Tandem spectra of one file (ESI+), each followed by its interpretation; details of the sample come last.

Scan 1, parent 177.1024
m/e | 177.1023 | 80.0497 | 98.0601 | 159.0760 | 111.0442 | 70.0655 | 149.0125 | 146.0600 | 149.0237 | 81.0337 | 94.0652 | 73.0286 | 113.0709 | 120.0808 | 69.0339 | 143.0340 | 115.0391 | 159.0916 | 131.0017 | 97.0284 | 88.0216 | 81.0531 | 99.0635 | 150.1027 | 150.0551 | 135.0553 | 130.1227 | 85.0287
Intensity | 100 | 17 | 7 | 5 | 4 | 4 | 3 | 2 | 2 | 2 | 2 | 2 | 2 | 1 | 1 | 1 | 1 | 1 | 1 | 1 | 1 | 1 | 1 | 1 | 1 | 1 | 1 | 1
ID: [M+H]+ of C10H12N2O; best candidate, uncertain: cotinine, CN1C(=O)CCC1c1cccnc1. Class: Pyridines and derivatives. Eluted at 22 s.
Ranked candidates for C10H12N2O [M+H]+: cotinine, CN1C(=O)CCC1c1cccnc1 (58%); none of these (42%)
Fragment ions: m/z 69.0339 C4H5O+; m/z 70.0655 C4H8N+; m/z 80.0497 C5H6N+; m/z 81.0337 C5H5O+; m/z 94.0652 C6H8N+; m/z 98.0601 C5H8NO+; m/z 113.0709 C5H9N2O+; m/z 120.0808 C8H10N+; m/z 135.0553 C7H7N2O+; m/z 146.0600 C9H8NO+; m/z 159.0916 C10H11N2+; m/z 177.1023 C10H13N2O+ precursor

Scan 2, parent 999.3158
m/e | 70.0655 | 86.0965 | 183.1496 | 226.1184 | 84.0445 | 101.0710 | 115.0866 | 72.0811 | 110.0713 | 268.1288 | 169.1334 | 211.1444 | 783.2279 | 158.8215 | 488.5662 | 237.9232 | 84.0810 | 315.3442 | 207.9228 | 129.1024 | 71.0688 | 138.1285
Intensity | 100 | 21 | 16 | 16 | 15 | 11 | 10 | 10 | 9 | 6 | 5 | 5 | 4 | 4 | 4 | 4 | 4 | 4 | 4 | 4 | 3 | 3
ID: Low-mass fragments fit 169.1334 C9H17N2O+, 115.0866 C5H11N2O+, 110.0713 C5H8N3+, 101.0710 C4H9N2O+, 86.0965 C5H12N+, 84.0445 C4H6NO+, 72.0811 C4H10N+, 70.0655 C4H8N+. Eluted at 278 s.

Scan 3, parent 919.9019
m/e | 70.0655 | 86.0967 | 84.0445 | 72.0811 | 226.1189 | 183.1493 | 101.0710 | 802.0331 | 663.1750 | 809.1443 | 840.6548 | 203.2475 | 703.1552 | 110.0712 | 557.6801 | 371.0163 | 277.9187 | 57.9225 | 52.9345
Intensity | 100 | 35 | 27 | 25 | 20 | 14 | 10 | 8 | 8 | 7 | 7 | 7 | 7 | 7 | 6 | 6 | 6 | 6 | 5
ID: Low-mass fragments fit 110.0712 C5H8N3+, 101.0710 C4H9N2O+, 86.0967 C5H12N+, 84.0445 C4H6NO+, 72.0811 C4H10N+, 70.0655 C4H8N+. Eluted at 279 s.

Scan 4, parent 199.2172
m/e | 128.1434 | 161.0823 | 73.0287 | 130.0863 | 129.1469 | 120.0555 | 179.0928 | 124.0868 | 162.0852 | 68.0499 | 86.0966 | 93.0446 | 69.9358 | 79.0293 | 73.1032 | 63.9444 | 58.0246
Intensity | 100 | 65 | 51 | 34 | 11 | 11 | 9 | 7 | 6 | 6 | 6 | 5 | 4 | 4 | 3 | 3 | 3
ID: Ion formula probably C12H27N2+. Some main peaks are unassigned, so the spectrum may be mixed. Eluted at 465 s.

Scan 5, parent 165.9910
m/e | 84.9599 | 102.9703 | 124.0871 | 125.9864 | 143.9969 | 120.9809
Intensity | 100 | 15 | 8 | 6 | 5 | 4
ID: Reads as inorganic or metal-containing ion. Eluted at 496 s.

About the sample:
Species: Homo sapiens
Instrument: Q Exactive
This injection: material: human milk
